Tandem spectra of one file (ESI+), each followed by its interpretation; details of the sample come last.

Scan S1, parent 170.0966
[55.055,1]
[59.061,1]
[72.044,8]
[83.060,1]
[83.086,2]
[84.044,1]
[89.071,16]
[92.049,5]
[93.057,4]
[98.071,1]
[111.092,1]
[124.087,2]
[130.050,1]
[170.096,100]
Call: The ion is C12H12N+. It comes off at 10.3 min.

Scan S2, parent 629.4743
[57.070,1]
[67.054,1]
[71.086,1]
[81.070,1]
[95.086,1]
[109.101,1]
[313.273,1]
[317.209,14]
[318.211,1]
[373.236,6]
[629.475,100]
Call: Best ion formula, uncertain: C37H66NaO6+. It comes off at 10.3 min.
Peak assignments: 57.070 C4H9+ | 71.086 C5H11+ | 81.070 C6H9+ | 95.086 C7H11+ | 313.273 C19H37O3+ | 317.209 C18H30NaO3+ | 373.236 C21H34NaO4+ | 629.475 precursor

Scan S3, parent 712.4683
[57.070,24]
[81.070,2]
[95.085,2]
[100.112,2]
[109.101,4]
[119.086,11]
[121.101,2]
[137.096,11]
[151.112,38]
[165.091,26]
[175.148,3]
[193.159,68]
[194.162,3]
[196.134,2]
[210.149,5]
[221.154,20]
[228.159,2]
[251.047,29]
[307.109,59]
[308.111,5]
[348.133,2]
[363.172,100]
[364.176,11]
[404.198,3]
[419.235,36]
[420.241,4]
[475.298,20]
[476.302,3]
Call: By mass alone: 165.091 C10H13O2+, 151.112 C10H15O+, 137.096 C9H13O+, 119.086 C9H11+, 57.070 C4H9+. Tentative formulas, best first: C35H72NO9P2+ (100% of fragment height). It comes off at 10.3 min.

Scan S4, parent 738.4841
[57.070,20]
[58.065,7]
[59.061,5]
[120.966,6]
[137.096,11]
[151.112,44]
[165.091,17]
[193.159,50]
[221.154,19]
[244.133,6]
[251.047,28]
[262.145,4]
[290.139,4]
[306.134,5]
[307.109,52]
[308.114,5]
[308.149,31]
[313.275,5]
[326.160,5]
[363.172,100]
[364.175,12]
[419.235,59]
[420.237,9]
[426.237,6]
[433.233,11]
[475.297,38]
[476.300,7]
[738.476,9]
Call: By mass alone: 151.112 C10H15O+, 137.096 C9H13O+, 59.061 C2H7N2+, 58.065 C3H8N+, 57.070 C4H9+. It comes off at 10.3 min.

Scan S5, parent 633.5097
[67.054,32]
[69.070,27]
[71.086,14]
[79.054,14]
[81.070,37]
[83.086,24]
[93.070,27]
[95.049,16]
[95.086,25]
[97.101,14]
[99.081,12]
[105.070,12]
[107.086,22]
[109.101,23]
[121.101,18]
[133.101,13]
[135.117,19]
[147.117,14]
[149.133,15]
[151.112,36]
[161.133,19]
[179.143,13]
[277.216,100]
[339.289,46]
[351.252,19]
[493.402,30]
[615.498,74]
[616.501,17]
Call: Best ion formula, uncertain: C39H69O6+. It comes off at 10.3 min.
Peak assignments: 67.054 C5H7+ | 69.070 C5H9+ | 71.086 C5H11+ | 79.054 C6H7+ | 81.070 C6H9+ | 83.086 C6H11+ | 93.070 C7H9+ | 95.049 C6H7O+ | 95.086 C7H11+ | 97.101 C7H13+ | 99.081 C6H11O+ | 105.070 C8H9+ | 107.086 C8H11+ | 109.101 C8H13+ | 121.101 C9H13+ | 133.101 C10H13+ | 135.117 C10H15+ | 147.117 C11H15+ | 149.133 C11H17+ | 151.112 C10H15O+ | 161.133 C12H17+ | 179.143 C12H19O+ | 277.216 C18H29O2+ | 339.289 C21H39O3+ | 351.252 C21H35O4+ | 615.498 C39H67O5+ (H2O lost)

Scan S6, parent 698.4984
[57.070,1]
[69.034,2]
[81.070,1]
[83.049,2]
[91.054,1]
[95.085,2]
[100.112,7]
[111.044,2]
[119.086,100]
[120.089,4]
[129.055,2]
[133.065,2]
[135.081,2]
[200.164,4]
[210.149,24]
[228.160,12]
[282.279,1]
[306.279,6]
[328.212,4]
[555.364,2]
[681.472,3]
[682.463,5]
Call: Best ion formula, uncertain: C42H68NO7+. This scan alone may not settle the call. Estimated probability 0.84. It comes off at 10.3 min.
Peak assignments: 119.086 C9H11+ | 200.164 C11H22NO2+ | 210.149 C12H20NO2+ | 228.160 C12H22NO3+ | 306.279 C20H36NO+

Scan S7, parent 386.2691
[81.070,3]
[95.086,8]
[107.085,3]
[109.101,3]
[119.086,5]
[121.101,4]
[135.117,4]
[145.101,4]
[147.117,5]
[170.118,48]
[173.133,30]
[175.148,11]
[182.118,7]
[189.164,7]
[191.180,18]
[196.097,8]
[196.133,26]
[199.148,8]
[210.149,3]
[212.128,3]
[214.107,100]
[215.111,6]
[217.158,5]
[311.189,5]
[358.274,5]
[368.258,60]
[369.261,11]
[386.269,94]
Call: C24H36NO3+; most likely C24H35NO3 as [M+H]+. No structure assigned. Estimated probability 0.92. It comes off at 10.3 min.
Peak assignments: 95.086 C7H11+ | 119.086 C9H11+ | 135.117 C10H15+ | 147.117 C11H15+ | 170.118 C9H16NO2+ | 173.133 C13H17+ | 175.148 C13H19+ | 182.118 C10H16NO2+ | 189.164 C14H21+ | 191.180 C14H23+ | 196.097 C10H14NO3+ | 196.133 C11H18NO2+ | 199.148 C15H19+ | 217.158 C15H21O+ | 358.274 C23H36NO2+ (CO lost) | 368.258 C24H34NO2+ (H2O lost) | 386.269 precursor

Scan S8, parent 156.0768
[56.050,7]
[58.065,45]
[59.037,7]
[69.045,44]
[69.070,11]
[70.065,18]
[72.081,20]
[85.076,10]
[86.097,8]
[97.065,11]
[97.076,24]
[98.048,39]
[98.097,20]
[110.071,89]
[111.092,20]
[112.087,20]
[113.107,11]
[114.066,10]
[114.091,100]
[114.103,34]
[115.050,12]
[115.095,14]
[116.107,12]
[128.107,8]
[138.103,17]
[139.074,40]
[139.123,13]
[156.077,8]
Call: The ion is C6H10N3O2+. Estimated probability 0.97. It comes off at 10.3 min.
Peak assignments: 56.050 C3H6N+ | 58.065 C3H8N+ (C3H2N2O2 lost) | 69.045 C3H5N2+ (C3H5NO2 lost) | 69.070 C5H9+ (CHN3O2 lost) | 70.065 C4H8N+ (C2H2N2O2 lost) | 72.081 C4H10N+ (C2N2O2 lost) | 85.076 C4H9N2+ (C2HNO2 lost) | 97.076 C5H9N2+ (CHNO2 lost) | 110.071 C5H8N3+ (CH2O2 lost) | 112.087 C5H10N3+ (CO2 lost) | 114.066 C4H8N3O+ (C2H2O lost) | 115.050 C4H7N2O2+ (C2H3N lost) | 139.074 C6H9N3O+• | 156.077 precursor

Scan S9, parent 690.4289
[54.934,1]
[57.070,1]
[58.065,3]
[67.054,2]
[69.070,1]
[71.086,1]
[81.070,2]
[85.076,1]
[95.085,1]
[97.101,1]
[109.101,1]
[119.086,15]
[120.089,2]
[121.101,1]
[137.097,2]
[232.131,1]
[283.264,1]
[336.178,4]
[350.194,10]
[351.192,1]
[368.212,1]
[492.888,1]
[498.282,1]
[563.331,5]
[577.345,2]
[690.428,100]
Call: C35H61N3NaO9+; most likely C35H61N3O9 as [M+Na]+. No structure assigned. This scan alone may not settle the call. Estimated probability 0.87. It comes off at 10.4 min.
Peak assignments: 57.070 C4H9+ | 58.065 C3H8N+ | 67.054 C5H7+ | 69.070 C5H9+ | 71.086 C5H11+ | 81.070 C6H9+ | 85.076 C4H9N2+ | 95.085 C7H11+ | 97.101 C7H13+ | 109.101 C8H13+ | 119.086 C9H11+ | 121.101 C9H13+ | 137.097 C9H13O+ | 232.131 C12H19NNaO2+ | 283.264 C18H35O2+ | 336.178 C16H27NNaO5+ | 350.194 C17H29NNaO5+ | 368.212 C25H26N3+ | 563.331 C28H48N2NaO8+ | 577.345 C29H50N2NaO8+ | 690.428 precursor
Chance of each structure for C35H61N3O9 [M+Na]+: CCC(C)C1C(=O)OC(C(C)C)C(=O)N(C)C(CC(C)C)C(=O)OC(C(C)C)C(=O)N(C)C(C(C)C)C(=O)OC(C(C)C)C(=O)N1C 0.13 | Enniatin A1, CCC(C)C1C(=O)OC(C(C)C)C(=O)N(C)C(C(C)CC)C(=O)OC(C(C)C)C(=O)N(C)C(C(C)C)C(=O)OC(C(C)C)C(=O)N1C 0.11 | CCC(C)C1OC(=O)C(C(C)C)N(C)C(=O)C(C(C)C)OC(=O)C(CC(C)C)N(C)C(=O)C(C(C)C)OC(=O)C(C(C)C)N(C)C1=O 0.07 | Enniatin E, CCC(C)C1C(=O)OC(C(C)C)C(=O)N(C)C(C(C)C)C(=O)OC(C(C)C)C(=O)N(C)C(CC(C)C)C(=O)OC(C(C)C)C(=O)N1C 0.04 | other 0.65

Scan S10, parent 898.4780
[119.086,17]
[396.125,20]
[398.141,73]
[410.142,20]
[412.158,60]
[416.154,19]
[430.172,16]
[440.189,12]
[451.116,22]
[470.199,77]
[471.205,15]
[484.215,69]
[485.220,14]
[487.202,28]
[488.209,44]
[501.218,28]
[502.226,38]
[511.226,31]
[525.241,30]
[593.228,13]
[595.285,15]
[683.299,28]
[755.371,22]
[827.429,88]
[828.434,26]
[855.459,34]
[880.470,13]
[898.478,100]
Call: Losses from the precursor: H2O to 880.470. By mass alone: 119.086 C9H11+. It comes off at 10.4 min.

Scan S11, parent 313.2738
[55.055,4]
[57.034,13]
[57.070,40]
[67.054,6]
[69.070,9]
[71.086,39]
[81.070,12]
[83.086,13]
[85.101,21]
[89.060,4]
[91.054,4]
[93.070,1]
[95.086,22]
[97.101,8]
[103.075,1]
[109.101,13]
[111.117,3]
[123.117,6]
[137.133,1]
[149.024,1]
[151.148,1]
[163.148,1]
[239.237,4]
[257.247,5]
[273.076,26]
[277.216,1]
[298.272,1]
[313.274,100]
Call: Likely the lipid MG 16:0 (C19H38O4, [M+H-H2O]+). Estimated probability 0.81. It comes off at 10.4 min.
Peak assignments: 55.055 C4H7+ | 57.034 C3H5O+ | 57.070 C4H9+ | 67.054 C5H7+ | 69.070 C5H9+ | 71.086 C5H11+ | 81.070 C6H9+ | 83.086 C6H11+ | 85.101 C6H13+ | 91.054 C7H7+ | 95.086 C7H11+ | 97.101 C7H13+ | 109.101 C8H13+ | 111.117 C8H15+ | 123.117 C9H15+ | 239.237 C16H31O+ (C3H6O2 lost) | 257.247 C16H33O2+ (C3H4O lost) | 313.274 precursor

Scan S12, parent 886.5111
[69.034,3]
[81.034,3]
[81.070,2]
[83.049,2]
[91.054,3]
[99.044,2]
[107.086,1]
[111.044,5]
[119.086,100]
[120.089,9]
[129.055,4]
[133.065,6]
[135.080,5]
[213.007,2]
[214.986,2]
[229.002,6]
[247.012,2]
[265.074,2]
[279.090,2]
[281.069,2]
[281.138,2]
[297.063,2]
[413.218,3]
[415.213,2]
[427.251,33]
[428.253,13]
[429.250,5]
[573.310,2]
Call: By mass alone: 135.080 C9H11O+, 119.086 C9H11+, 111.044 C6H7O2+. It comes off at 10.4 min.

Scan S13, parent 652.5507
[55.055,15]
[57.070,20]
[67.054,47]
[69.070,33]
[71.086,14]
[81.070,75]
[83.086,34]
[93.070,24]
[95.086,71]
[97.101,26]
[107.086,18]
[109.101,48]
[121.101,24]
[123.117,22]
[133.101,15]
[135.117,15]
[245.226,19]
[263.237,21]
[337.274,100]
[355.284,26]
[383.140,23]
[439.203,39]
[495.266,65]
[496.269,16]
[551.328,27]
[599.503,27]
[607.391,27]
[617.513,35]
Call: Best ion formula, uncertain: C39H74NO6+. It comes off at 10.5 min.
Peak assignments: 55.055 C4H7+ | 57.070 C4H9+ | 67.054 C5H7+ | 69.070 C5H9+ | 71.086 C5H11+ | 81.070 C6H9+ | 83.086 C6H11+ | 93.070 C7H9+ | 95.086 C7H11+ | 97.101 C7H13+ | 107.086 C8H11+ | 109.101 C8H13+ | 121.101 C9H13+ | 123.117 C9H15+ | 133.101 C10H13+ | 135.117 C10H15+ | 245.226 C18H29+ | 263.237 C18H31O+ | 337.274 C21H37O3+ | 355.284 C21H39O4+ | 599.503 C39H67O4+ (2 H2O + NH3 lost) | 617.513 C39H69O5+ (H2O + NH3 lost)

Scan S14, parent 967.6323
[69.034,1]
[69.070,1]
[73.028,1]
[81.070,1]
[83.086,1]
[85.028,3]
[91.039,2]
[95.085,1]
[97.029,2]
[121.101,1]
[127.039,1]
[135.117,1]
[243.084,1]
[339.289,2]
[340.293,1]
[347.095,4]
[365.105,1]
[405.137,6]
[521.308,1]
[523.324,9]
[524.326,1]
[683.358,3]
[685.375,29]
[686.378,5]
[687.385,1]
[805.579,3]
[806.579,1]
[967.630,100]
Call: Losses from the precursor: C6H10O5 to 805.579. By mass alone: 97.029 C5H5O2+, 91.039 C3H7O3+, 85.028 C4H5O2+. It comes off at 10.5 min.

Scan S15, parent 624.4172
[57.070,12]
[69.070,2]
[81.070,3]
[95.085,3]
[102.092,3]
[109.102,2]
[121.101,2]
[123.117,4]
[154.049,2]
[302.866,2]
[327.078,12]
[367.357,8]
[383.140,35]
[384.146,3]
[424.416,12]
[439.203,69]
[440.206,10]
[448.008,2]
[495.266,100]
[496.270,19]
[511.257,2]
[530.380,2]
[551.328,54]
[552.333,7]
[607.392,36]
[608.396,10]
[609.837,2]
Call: Best ion formula, uncertain: C38H59NO4P+. Estimated probability 0.64. It comes off at 10.5 min.
Peak assignments: 57.070 C4H9+ | 123.117 C9H15+ | 327.078 C18H16O4P+ | 383.140 C22H24O4P+ | 439.203 C26H32O4P+ | 495.266 C30H40O4P+ | 551.328 C34H48O4P+ (C4H11N lost) | 607.392 C38H56O4P+ (NH3 lost)
Chance of each structure for C38H55O4P [M+NH4]+: CC(C)(C)c1ccc(OP(=O)(Oc2ccc(C(C)(C)C)cc2C(C)(C)C)Oc2ccc(C(C)(C)C)cc2C(C)(C)C)cc1 (in silico) 0.17 | other 0.83

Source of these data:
Species: Alternaria
Instrument: Q Exactive
Preparation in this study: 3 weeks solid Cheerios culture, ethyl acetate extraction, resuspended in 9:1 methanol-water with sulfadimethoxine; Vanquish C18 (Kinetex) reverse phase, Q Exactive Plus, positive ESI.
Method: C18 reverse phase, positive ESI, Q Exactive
Extract: ethyl acetate
Time: 3 weeks
Material: fungal culture extract
Data set: Chemical and Genetic Fungal Diversity
